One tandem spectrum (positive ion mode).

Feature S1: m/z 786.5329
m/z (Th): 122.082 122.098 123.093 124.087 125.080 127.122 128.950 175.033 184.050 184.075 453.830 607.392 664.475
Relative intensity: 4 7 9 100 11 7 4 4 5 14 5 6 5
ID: Best ion formula, uncertain: C42H77NO10P+. A better scan would help confirm this. Some main peaks are unassigned, so the spectrum may be mixed. Retention time: 11.8 min.

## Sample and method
Instrument: maXis
Method: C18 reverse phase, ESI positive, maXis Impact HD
Run type: blank
Project: Antibiotic Mice All Tissue
Tags: Antibiotics, Bile Acids, Mice tissue
MassIVE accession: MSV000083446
